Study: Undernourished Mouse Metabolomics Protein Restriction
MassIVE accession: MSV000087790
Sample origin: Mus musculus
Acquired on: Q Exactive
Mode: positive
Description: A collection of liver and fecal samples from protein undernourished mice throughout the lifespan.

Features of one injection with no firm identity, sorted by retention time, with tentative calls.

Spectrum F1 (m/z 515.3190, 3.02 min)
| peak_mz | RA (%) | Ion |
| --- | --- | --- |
| 515.318 | 48 | C23H43N6O7+ precursor |
| 400.255 | 4 |  |
| 382.243 | 4 |  |
| 302.135 | 4 |  |
| 272.160 | 6 | C12H22N3O4+ |
| 244.165 | 5 | C11H22N3O3+ |
| 230.150 | 28 | C10H20N3O3+ |
| 212.139 | 5 | C10H18N3O2+ |
| 171.113 | 6 | C8H15N2O2+ |
| 155.082 | 2 |  |
| 143.118 | 24 | C7H15N2O+ |
| 129.102 | 100 | C6H13N2O+ |
| 116.070 | 4 | C5H10NO2+ |
| 110.071 | 4 |  |
| 86.096 | 26 | C5H12N+ |
| 84.081 | 48 | C5H10N+ |
| 84.044 | 8 | C4H6NO+ |
| 75.055 | 6 | C2H7N2O+ |
| 74.060 | 12 | C3H8NO+ |
| 72.081 | 5 | C4H10N+ |
| 70.065 | 19 | C4H8N+ |
| 56.050 | 2 |  |
What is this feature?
Tentative composition C23H43N6O7+.

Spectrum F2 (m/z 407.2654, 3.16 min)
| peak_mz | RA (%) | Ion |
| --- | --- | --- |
| 407.265 | 59 | C21H35N4O4+ precursor |
| 261.159 | 5 | C15H21N2O2+ |
| 260.197 | 7 | C12H26N3O3+ |
| 233.164 | 16 | C14H21N2O+ |
| 147.113 | 44 | C6H15N2O2+ |
| 136.076 | 6 | C8H10NO+ |
| 132.081 | 2 |  |
| 130.086 | 29 | C6H12NO2+ |
| 129.102 | 26 | C6H13N2O+ |
| 120.081 | 100 | C8H10N+ |
| 116.070 | 3 |  |
| 110.071 | 7 | C5H8N3+ |
| 103.054 | 3 |  |
| 102.055 | 3 |  |
| 86.096 | 62 | C5H12N+ |
| 84.081 | 53 | C5H10N+ |
| 84.044 | 5 | C4H6NO+ |
| 74.060 | 2 |  |
| 72.081 | 13 | C4H10N+ |
| 70.065 | 25 | C4H8N+ |
| 60.044 | 3 |  |
| 56.050 | 2 |  |
Which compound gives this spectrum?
[M+H]+ of C21H34N4O4; a weak lead is FIK, CCC(C)C(NC(=O)C(N)Cc1ccccc1)C(=O)NC(CCCCN)C(=O)O or something close to it. Likely class: Polypeptides.
Possible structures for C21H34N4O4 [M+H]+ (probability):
  0.19 phenylalanylleucyllysine, CC(C)CC(NC(=O)C(N)Cc1ccccc1)C(=O)NC(CCCCN)C(=O)O
  0.13 FIK, CCC(C)C(NC(=O)C(N)Cc1ccccc1)C(=O)NC(CCCCN)C(=O)O
  0.03 leucylphenylalanyllysine, CC(C)CC(N)C(=O)NC(Cc1ccccc1)C(=O)NC(CCCCN)C(=O)O
  0.65 other

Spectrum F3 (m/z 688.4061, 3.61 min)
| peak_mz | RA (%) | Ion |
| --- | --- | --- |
| 688.406 | 77 | C31H58N7O8S+ precursor |
| 375.206 | 4 |  |
| 314.206 | 4 |  |
| 296.196 | 11 | C15H26N3O3+ |
| 244.165 | 32 | C11H22N3O3+ |
| 226.154 | 5 | C11H20N3O2+ |
| 201.123 | 9 | C9H17N2O3+ |
| 187.144 | 4 |  |
| 183.113 | 18 | C9H15N2O2+ |
| 173.128 | 8 | C8H17N2O2+ |
| 147.113 | 13 | C6H15N2O2+ |
| 130.086 | 8 | C6H12NO2+ |
| 129.102 | 14 | C6H13N2O+ |
| 128.107 | 7 | C7H14NO+ |
| 104.053 | 5 | C4H10NS+ |
| 86.096 | 100 | C5H12N+ |
| 84.081 | 21 | C5H10N+ |
| 84.044 | 4 | C4H6NO+ |
| 74.060 | 5 | C3H8NO+ |
| 72.081 | 40 | C4H10N+ |
| 70.065 | 52 | C4H8N+ |
| 69.070 | 5 | C5H9+ |
Identity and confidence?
Tentative composition C31H58N7O8S+.
Possible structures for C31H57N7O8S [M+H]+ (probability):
  0.21 CCC(C)C(NC(=O)C(NC(=O)C(N)C(C)C)C(C)O)C(=O)NC(CCSC)C(=O)N1CCCC1C(=O)NC(CCCCN)C(=O)O
  0.79 other

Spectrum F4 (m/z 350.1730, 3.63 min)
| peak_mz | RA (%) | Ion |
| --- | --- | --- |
| 300.191 | 11 | C14H26N3O4+ |
| 263.139 | 10 | C14H19N2O3+ |
| 207.113 | 7 | C11H15N2O2+ |
| 201.123 | 16 | C9H17N2O3+ |
| 185.092 | 9 | C8H13N2O3+ |
| 173.128 | 46 | C8H17N2O2+ |
| 169.097 | 7 | C8H13N2O2+ |
| 157.097 | 10 | C7H13N2O2+ |
| 150.058 | 9 | C5H12NO2S+ |
| 143.118 | 42 | C7H15N2O+ |
| 141.102 | 8 | C7H13N2O+ |
| 129.102 | 15 | C6H13N2O+ |
| 120.081 | 13 | C8H10N+ |
| 116.071 | 14 | C5H10NO2+ |
| 87.055 | 9 | C3H7N2O+ |
| 86.096 | 94 | C5H12N+ |
| 84.081 | 16 | C5H10N+ |
| 75.055 | 9 | C2H7N2O+ |
| 72.081 | 7 | C4H10N+ |
| 70.065 | 100 | C4H8N+ |
| 69.070 | 7 | C5H9+ |
| 60.045 | 16 | C2H6NO+ |
Annotation?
C14H28N3O5S+; most likely C14H27N3O5S as [M+H]+. No structure assigned. Likely class: Carboxylic acids and derivatives.
Possible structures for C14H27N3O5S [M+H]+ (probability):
  0.30 Ser-Ile-Met, CCC(C)C(NC(=O)C(N)CO)C(=O)NC(CCSC)C(=O)O
  0.16 Ser-Leu-Met, CSCCC(NC(=O)C(CC(C)C)NC(=O)C(N)CO)C(=O)O
  0.54 other

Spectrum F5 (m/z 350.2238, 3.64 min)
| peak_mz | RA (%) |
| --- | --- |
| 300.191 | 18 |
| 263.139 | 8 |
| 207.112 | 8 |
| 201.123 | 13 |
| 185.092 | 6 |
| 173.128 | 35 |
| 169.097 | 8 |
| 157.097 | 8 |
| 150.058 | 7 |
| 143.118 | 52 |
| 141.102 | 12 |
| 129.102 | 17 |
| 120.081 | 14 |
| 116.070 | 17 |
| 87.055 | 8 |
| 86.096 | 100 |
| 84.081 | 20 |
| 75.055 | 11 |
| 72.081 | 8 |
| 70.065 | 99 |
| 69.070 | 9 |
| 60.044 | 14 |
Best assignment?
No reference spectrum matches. No formula scored well. By mass alone: 173.128 C8H17N2O2+, 143.118 C7H15N2O+, 141.102 C7H13N2O+, 129.102 C6H13N2O+, 120.081 C8H10N+, 116.070 C5H10NO2+, 87.055 C3H7N2O+, 86.096 C5H12N+, 84.081 C5H10N+, 75.055 C2H7N2O+, 72.081 C4H10N+, 70.065 C4H8N+, 69.070 C5H9+, 60.044 C2H6NO+. Commonly read as 86.096 (leucine or isoleucine immonium), 84.081 (lysine or pipecolate immonium), 70.065 (proline immonium), though other structures fit.

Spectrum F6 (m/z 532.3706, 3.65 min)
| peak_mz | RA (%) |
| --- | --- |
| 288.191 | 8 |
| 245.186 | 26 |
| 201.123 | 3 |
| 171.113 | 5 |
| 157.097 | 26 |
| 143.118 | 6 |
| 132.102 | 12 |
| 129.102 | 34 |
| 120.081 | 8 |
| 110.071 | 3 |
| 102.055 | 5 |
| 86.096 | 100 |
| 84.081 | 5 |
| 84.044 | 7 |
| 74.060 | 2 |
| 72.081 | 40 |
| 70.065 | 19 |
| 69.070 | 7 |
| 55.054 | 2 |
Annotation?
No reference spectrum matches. No formula scored well. By mass alone: 157.097 C7H13N2O2+, 143.118 C7H15N2O+, 132.102 C6H14NO2+, 129.102 C6H13N2O+, 120.081 C8H10N+, 102.055 C4H8NO2+, 86.096 C5H12N+, 84.044 C4H6NO+, 72.081 C4H10N+, 70.065 C4H8N+, 69.070 C5H9+. Commonly read as 86.096 (leucine or isoleucine immonium), 70.065 (proline immonium), though other structures fit.

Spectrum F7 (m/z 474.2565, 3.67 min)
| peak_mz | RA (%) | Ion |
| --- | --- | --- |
| 343.160 | 7 | C14H23N4O6+ |
| 272.124 | 11 | C11H18N3O5+ |
| 244.092 | 8 | C9H14N3O5+ |
| 229.118 | 7 | C10H17N2O4+ |
| 201.123 | 11 | C9H17N2O3+ |
| 159.076 | 4 | C6H11N2O3+ |
| 157.097 | 9 | C7H13N2O2+ |
| 143.118 | 5 | C7H15N2O+ |
| 132.102 | 5 | C6H14NO2+ |
| 129.102 | 41 | C6H13N2O+ |
| 110.071 | 8 | C5H8N3+ |
| 102.055 | 10 | C4H8NO2+ |
| 101.071 | 6 | C4H9N2O+ |
| 88.039 | 4 | C3H6NO2+ |
| 87.055 | 5 | C3H7N2O+ |
| 86.096 | 100 | C5H12N+ |
| 84.081 | 22 | C5H10N+ |
| 84.044 | 15 | C4H6NO+ |
| 74.060 | 6 | C3H8NO+ |
| 72.081 | 55 | C4H10N+ |
| 70.065 | 31 | C4H8N+ |
| 69.070 | 4 | C5H9+ |
Identity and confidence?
Tentative composition C20H36N5O8+. This scan alone may not settle the call.

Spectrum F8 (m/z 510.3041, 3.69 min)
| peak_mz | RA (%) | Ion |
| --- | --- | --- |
| 510.303 | 44 | C23H40N7O6+ precursor |
| 492.293 | 4 | C23H38N7O5+ |
| 379.208 | 4 |  |
| 361.197 | 7 | C17H25N6O3+ |
| 344.171 | 2 |  |
| 260.160 | 4 |  |
| 251.150 | 36 | C12H19N4O2+ |
| 243.133 | 3 |  |
| 242.150 | 7 | C11H20N3O3+ |
| 223.155 | 24 | C11H19N4O+ |
| 206.129 | 2 |  |
| 178.134 | 22 | C10H16N3+ |
| 138.066 | 5 | C6H8N3O+ |
| 131.118 | 2 |  |
| 110.071 | 100 | C5H8N3+ |
| 95.060 | 7 | C5H7N2+ |
| 93.045 | 5 | C5H5N2+ |
| 86.096 | 20 | C5H12N+ |
| 84.044 | 4 | C4H6NO+ |
| 83.060 | 8 | C4H7N2+ |
| 72.081 | 3 |  |
| 70.065 | 4 |  |
Best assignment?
C23H40N7O6+; most likely C23H39N7O6 as [M+H]+. No structure assigned.

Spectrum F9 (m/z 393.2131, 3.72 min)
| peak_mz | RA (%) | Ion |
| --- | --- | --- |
| 375.202 | 24 | C19H27N4O4+ |
| 228.134 | 18 | C10H18N3O3+ |
| 211.108 | 7 | C10H15N2O3+ |
| 210.124 | 13 | C10H16N3O2+ |
| 200.139 | 21 | C9H18N3O2+ |
| 183.113 | 36 | C9H15N2O2+ |
| 182.129 | 36 | C9H16N3O+ |
| 166.086 | 50 | C9H12NO2+ |
| 155.118 | 9 | C8H15N2O+ |
| 138.091 | 19 | C8H12NO+ |
| 129.102 | 8 | C6H13N2O+ |
| 120.081 | 73 | C8H10N+ |
| 116.071 | 8 | C5H10NO2+ |
| 101.071 | 10 | C4H9N2O+ |
| 86.096 | 42 | C5H12N+ |
| 84.081 | 15 | C5H10N+ |
| 84.044 | 35 | C4H6NO+ |
| 83.060 | 36 | C4H7N2+ |
| 72.081 | 100 | C4H10N+ |
| 70.065 | 49 | C4H8N+ |
| 56.050 | 6 | C3H6N+ |
| 55.054 | 11 | C4H7+ |
Annotation?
[M+H]+ of C19H28N4O5; a weak lead is Gln-Val-Phe, CC(C)C(NC(=O)C(N)CCC(N)=O)C(=O)NC(Cc1ccccc1)C(=O)O or something close to it. Likely class: Polypeptides.
Possible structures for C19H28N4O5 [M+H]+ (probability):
  0.52 Gln-Val-Phe, CC(C)C(NC(=O)C(N)CCC(N)=O)C(=O)NC(Cc1ccccc1)C(=O)O
  0.48 other

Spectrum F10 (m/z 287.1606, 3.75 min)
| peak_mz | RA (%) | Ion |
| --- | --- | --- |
| 287.159 | 80 | C13H23N2O5+ precursor |
| 269.149 | 10 | C13H21N2O4+ |
| 251.139 | 10 | C13H19N2O3+ |
| 209.116 | 7 |  |
| 185.117 | 5 | C10H17O3+ |
| 143.118 | 6 | C7H15N2O+ |
| 129.103 | 5 | C6H13N2O+ |
| 121.101 | 4 | C9H13+ |
| 117.074 | 6 |  |
| 116.071 | 18 | C5H10NO2+ |
| 99.055 | 7 | C4H7N2O+ |
| 97.028 | 8 | C5H5O2+ |
| 93.070 | 6 | C7H9+ |
| 87.100 | 7 |  |
| 86.096 | 30 | C5H12N+ |
| 85.040 | 100 | C3H5N2O+ |
| 79.054 | 4 | C6H7+ |
| 72.081 | 8 | C4H10N+ |
| 70.065 | 22 | C4H8N+ |
| 69.070 | 5 | C5H9+ |
| 61.040 | 10 |  |
| 55.054 | 5 | C4H7+ |
What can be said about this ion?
Tentative composition C13H23N2O5+.

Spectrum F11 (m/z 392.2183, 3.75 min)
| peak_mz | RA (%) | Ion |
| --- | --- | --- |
| 392.218 | 14 | C20H30N3O5+ precursor |
| 261.123 | 8 | C14H17N2O3+ |
| 235.096 | 3 |  |
| 233.128 | 7 | C13H17N2O2+ |
| 229.154 | 38 | C11H21N2O3+ |
| 207.101 | 2 |  |
| 183.149 | 2 |  |
| 161.059 | 3 |  |
| 136.076 | 24 | C8H10NO+ |
| 132.102 | 3 |  |
| 120.081 | 5 | C8H10N+ |
| 119.049 | 3 |  |
| 116.071 | 5 | C5H10NO2+ |
| 91.054 | 6 | C7H7+ |
| 86.096 | 12 | C5H12N+ |
| 72.081 | 4 |  |
| 70.065 | 100 | C4H8N+ |
What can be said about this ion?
[M+H]+ of C20H29N3O5; a weak lead is Tyr-Pro-Ile, CCC(C)C(NC(=O)C1CCCN1C(=O)C(N)Cc1ccc(O)cc1)C(=O)O or something close to it.
Possible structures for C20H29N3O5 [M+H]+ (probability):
  0.19 Tyr-Pro-Ile, CCC(C)C(NC(=O)C1CCCN1C(=O)C(N)Cc1ccc(O)cc1)C(=O)O
  0.18 Tyr-Pro-Leu, CC(C)CC(NC(=O)C1CCCN1C(=O)C(N)Cc1ccc(O)cc1)C(=O)O
  0.63 other

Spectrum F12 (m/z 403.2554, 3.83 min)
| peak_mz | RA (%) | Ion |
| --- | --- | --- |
| 288.134 | 39 |  |
| 260.139 | 33 |  |
| 247.129 | 8 | C10H19N2O5+ |
| 215.138 | 13 | C10H19N2O3+ |
| 201.123 | 9 | C9H17N2O3+ |
| 187.144 | 8 | C9H19N2O2+ |
| 187.086 | 16 | C11H11N2O+ |
| 173.128 | 12 | C8H17N2O2+ |
| 159.091 | 22 | C10H11N2+ |
| 143.118 | 11 | C7H15N2O+ |
| 132.102 | 10 | C6H14NO2+ |
| 132.081 | 21 | C9H10N+ |
| 129.102 | 15 | C6H13N2O+ |
| 129.066 | 27 | C5H9N2O2+ |
| 116.070 | 20 | C5H10NO2+ |
| 101.071 | 8 | C4H9N2O+ |
| 86.096 | 100 | C5H12N+ |
| 85.040 | 21 | C3H5N2O+ |
| 84.044 | 9 | C4H6NO+ |
| 74.060 | 25 | C3H8NO+ |
| 72.081 | 40 | C4H10N+ |
| 70.065 | 26 | C4H8N+ |
Which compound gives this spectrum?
C18H35N4O6+; most likely C18H34N4O6 as [M+H]+. No structure assigned. This scan alone may not settle the call.

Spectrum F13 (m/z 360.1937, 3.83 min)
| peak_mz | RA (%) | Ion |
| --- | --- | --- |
| 360.193 | 11 | C16H30N3O4S+ precursor |
| 245.129 | 11 | C14H17N2O2+ |
| 243.133 | 8 | C11H19N2O4+ |
| 229.154 | 19 | C11H21N2O3+ |
| 229.118 | 19 | C10H17N2O4+ |
| 217.134 | 13 | C13H17N2O+ |
| 201.124 | 14 | C9H17N2O3+ |
| 197.129 | 4 | C10H17N2O2+ |
| 183.113 | 4 | C9H15N2O2+ |
| 132.102 | 12 | C6H14NO2+ |
| 129.102 | 4 | C6H13N2O+ |
| 120.081 | 13 | C8H10N+ |
| 116.071 | 14 | C5H10NO2+ |
| 104.053 | 10 | C4H10NS+ |
| 102.055 | 8 | C4H8NO2+ |
| 86.096 | 44 | C5H12N+ |
| 84.081 | 5 | C5H10N+ |
| 84.044 | 12 | C4H6NO+ |
| 72.081 | 60 | C4H10N+ |
| 70.065 | 100 | C4H8N+ |
| 56.050 | 7 | C3H6N+ |
| 55.054 | 5 | C4H7+ |
Annotation?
C16H30N3O4S+; most likely C16H29N3O4S as [M+H]+. No structure assigned. This scan alone may not settle the call.
Possible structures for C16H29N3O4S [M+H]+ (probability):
  0.18 Met-Ile-Pro, CCC(C)C(NC(=O)C(N)CCSC)C(=O)N1CCCC1C(=O)O
  0.82 other

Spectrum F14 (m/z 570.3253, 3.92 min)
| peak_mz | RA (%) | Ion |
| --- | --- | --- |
| 455.260 | 41 |  |
| 438.232 | 13 | C19H36NO10+ |
| 342.177 | 26 | C13H28NO9+ |
| 325.150 | 18 | C13H25O9+ |
| 297.155 | 16 |  |
| 296.171 | 17 | C12H26NO7+ |
| 243.108 | 18 |  |
| 226.082 | 14 |  |
| 225.098 | 17 |  |
| 186.087 | 14 |  |
| 169.061 | 27 |  |
| 168.077 | 24 |  |
| 140.082 | 17 |  |
| 129.102 | 30 |  |
| 120.081 | 13 |  |
| 116.070 | 24 |  |
| 110.071 | 14 |  |
| 86.096 | 73 |  |
| 84.081 | 13 |  |
| 84.044 | 25 |  |
| 72.081 | 100 |  |
| 70.065 | 56 |  |
Identity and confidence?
Tentative composition C29H48NO10+. This spectrum alone may not be enough to confirm it.

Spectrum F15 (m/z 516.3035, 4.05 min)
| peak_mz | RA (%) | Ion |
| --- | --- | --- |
| 516.306 | 6 | C23H42N5O8+ precursor |
| 385.207 | 7 | C17H29N4O6+ |
| 286.139 | 10 | C12H20N3O5+ |
| 229.118 | 6 | C10H17N2O4+ |
| 203.102 | 29 | C8H15N2O4+ |
| 201.123 | 13 | C9H17N2O3+ |
| 183.113 | 10 | C9H15N2O2+ |
| 173.128 | 14 | C8H17N2O2+ |
| 171.112 | 6 | C8H15N2O2+ |
| 157.133 | 7 | C8H17N2O+ |
| 157.097 | 7 | C7H13N2O2+ |
| 143.118 | 9 | C7H15N2O+ |
| 132.102 | 7 | C6H14NO2+ |
| 129.102 | 21 | C6H13N2O+ |
| 120.081 | 8 | C8H10N+ |
| 110.071 | 9 | C5H8N3+ |
| 102.055 | 18 | C4H8NO2+ |
| 86.096 | 100 | C5H12N+ |
| 84.081 | 8 | C5H10N+ |
| 84.044 | 14 | C4H6NO+ |
| 72.081 | 67 | C4H10N+ |
| 70.065 | 66 | C4H8N+ |
Identity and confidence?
C23H42N5O8+; most likely C23H41N5O8 as [M+H]+. No structure assigned.

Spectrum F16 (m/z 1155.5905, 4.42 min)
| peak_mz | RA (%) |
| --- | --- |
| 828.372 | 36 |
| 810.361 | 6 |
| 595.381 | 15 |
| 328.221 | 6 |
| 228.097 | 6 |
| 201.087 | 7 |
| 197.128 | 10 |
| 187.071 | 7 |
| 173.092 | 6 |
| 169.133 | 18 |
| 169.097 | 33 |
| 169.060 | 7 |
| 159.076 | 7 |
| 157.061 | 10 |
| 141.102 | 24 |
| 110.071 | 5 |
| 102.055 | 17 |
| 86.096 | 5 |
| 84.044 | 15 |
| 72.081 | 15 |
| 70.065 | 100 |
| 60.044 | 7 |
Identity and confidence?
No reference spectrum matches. No formula scored well. By mass alone: 173.092 C7H13N2O3+, 169.133 C9H17N2O+, 169.097 C8H13N2O2+, 169.060 C7H9N2O3+, 159.076 C6H11N2O3+, 157.061 C6H9N2O3+, 141.102 C7H13N2O+, 110.071 C5H8N3+, 102.055 C4H8NO2+, 86.096 C5H12N+, 84.044 C4H6NO+, 72.081 C4H10N+, 70.065 C4H8N+, 60.044 C2H6NO+. Commonly read as 84.044 (glutamate or glutamine fragment), 70.065 (proline immonium), though other structures fit.

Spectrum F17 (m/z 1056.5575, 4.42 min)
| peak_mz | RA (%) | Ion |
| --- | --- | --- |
| 843.444 | 24 |  |
| 709.384 | 4 |  |
| 625.319 | 4 |  |
| 610.318 | 5 |  |
| 496.276 | 4 |  |
| 397.207 | 10 |  |
| 369.212 | 8 |  |
| 284.124 | 47 | C12H18N3O5+ |
| 256.129 | 9 | C11H18N3O4+ |
| 197.128 | 6 | C10H17N2O2+ |
| 187.071 | 5 | C7H11N2O4+ |
| 186.124 | 7 | C8H16N3O2+ |
| 155.081 | 55 | C7H11N2O2+ |
| 141.102 | 5 | C7H13N2O+ |
| 129.102 | 5 | C6H13N2O+ |
| 127.087 | 25 | C6H11N2O+ |
| 102.055 | 10 | C4H8NO2+ |
| 86.096 | 26 | C5H12N+ |
| 84.081 | 9 | C5H10N+ |
| 84.044 | 10 | C4H6NO+ |
| 72.081 | 21 | C4H10N+ |
| 70.065 | 100 | C4H8N+ |
Annotation?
Tentative composition C46H78N11O17+.

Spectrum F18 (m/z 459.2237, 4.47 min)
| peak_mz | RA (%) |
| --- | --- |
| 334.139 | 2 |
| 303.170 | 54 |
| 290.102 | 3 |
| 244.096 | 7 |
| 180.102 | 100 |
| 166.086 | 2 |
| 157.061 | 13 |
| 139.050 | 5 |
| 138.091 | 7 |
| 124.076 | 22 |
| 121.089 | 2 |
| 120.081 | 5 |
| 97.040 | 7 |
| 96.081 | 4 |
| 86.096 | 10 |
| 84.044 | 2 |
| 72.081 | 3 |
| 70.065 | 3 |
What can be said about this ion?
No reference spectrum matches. Formula candidates: C23H31N4O6+, score 0.57. The first would be C23H30N4O6 as [M+H]+. Assuming C23H31N4O6+: assigned ions: 303.170 C17H23N2O3+, 244.096 C14H14NO3+, 180.102 C10H14NO2+, 157.061 C6H9N2O3+, 139.050 C6H7N2O2+, 138.091 C8H12NO+, 124.076 C7H10NO+, 120.081 C8H10N+, 97.040 C4H5N2O+, 86.096 C5H12N+.

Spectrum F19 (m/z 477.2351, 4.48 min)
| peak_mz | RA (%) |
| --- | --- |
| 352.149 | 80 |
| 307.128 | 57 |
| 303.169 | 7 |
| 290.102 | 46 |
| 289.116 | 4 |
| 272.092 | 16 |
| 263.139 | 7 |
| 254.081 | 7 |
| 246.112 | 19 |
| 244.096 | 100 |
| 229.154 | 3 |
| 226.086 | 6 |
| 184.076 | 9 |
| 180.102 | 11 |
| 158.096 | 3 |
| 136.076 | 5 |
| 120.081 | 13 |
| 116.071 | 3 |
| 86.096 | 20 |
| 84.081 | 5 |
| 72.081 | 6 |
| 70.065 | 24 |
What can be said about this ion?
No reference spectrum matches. No formula scored well. By mass alone: 136.076 C8H10NO+, 120.081 C8H10N+, 86.096 C5H12N+, 72.081 C4H10N+, 70.065 C4H8N+. Commonly read as 70.065 (proline immonium), though other structures fit.

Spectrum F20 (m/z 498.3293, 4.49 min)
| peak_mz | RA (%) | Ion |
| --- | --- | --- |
| 328.222 | 6 | C16H30N3O4+ |
| 270.181 | 10 | C13H24N3O3+ |
| 229.154 | 74 | C11H21N2O3+ |
| 215.139 | 2 |  |
| 197.128 | 2 |  |
| 183.149 | 3 |  |
| 171.113 | 10 | C8H15N2O2+ |
| 169.133 | 3 |  |
| 156.077 | 3 |  |
| 143.118 | 19 | C7H15N2O+ |
| 120.081 | 4 | C8H10N+ |
| 116.071 | 2 |  |
| 110.071 | 5 | C5H8N3+ |
| 86.096 | 28 | C5H12N+ |
| 75.055 | 2 |  |
| 72.081 | 41 | C4H10N+ |
| 70.065 | 100 | C4H8N+ |
| 55.054 | 4 | C4H7+ |
Best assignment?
[M+H]+ of C24H43N5O6; a weak lead is CCC(C)C(N)C(=O)NC(C(=O)N1CCCC1C(=O)NC(C(=O)NC(C)C(=O)O)C(C)C)C(C)C or something close to it. Likely class: Polypeptides.

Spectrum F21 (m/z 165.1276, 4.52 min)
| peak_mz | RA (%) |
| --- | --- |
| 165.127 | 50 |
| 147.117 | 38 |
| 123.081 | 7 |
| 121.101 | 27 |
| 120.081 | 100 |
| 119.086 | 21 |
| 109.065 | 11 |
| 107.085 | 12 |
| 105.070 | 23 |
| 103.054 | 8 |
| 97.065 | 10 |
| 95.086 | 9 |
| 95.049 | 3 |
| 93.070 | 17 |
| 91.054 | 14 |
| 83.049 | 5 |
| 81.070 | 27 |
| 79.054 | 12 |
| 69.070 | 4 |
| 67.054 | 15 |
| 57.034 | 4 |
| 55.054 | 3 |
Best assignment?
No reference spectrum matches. No formula scored well. Mass differences fit H2O to 147.117, C2H6O to 119.086, C4H8 to 109.065, C5H8 to 97.065. By mass alone: 147.117 C11H15+, 123.081 C8H11O+, 121.101 C9H13+, 120.081 C8H10N+, 119.086 C9H11+, 109.065 C7H9O+, 107.085 C8H11+, 105.070 C8H9+, 97.065 C6H9O+, 95.086 C7H11+, 93.070 C7H9+, 91.054 C7H7+, 81.070 C6H9+, 79.054 C6H7+, 67.054 C5H7+. Commonly read as 120.081 (phenylalanine immonium), though other structures fit.

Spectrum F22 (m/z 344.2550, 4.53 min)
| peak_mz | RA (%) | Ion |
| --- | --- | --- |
| 245.185 | 5 | C12H25N2O3+ |
| 213.159 | 28 | C11H21N2O2+ |
| 203.139 | 2 |  |
| 199.144 | 10 | C10H19N2O2+ |
| 185.165 | 41 | C10H21N2O+ |
| 171.149 | 13 | C9H19N2O+ |
| 146.117 | 9 | C7H16NO2+ |
| 132.102 | 5 | C6H14NO2+ |
| 114.091 | 2 |  |
| 86.096 | 100 | C5H12N+ |
| 72.081 | 94 | C4H10N+ |
| 69.070 | 5 | C5H9+ |
| 55.054 | 7 | C4H7+ |
What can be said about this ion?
[M+H]+ of C17H33N3O4; a weak lead is Val-Leu-Ile, CCC(C)C(NC(=O)C(CC(C)C)NC(=O)C(N)C(C)C)C(=O)O or something close to it. Likely class: Polypeptides.
Possible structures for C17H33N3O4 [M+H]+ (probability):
  0.06 Val-Ile-Ile, CCC(C)C(NC(=O)C(NC(=O)C(N)C(C)C)C(C)CC)C(=O)O
  0.04 Val-Ile-Leu, CCC(C)C(NC(=O)C(N)C(C)C)C(=O)NC(CC(C)C)C(=O)O
  0.03 Val-Leu-Ile, CCC(C)C(NC(=O)C(CC(C)C)NC(=O)C(N)C(C)C)C(=O)O
  0.87 other
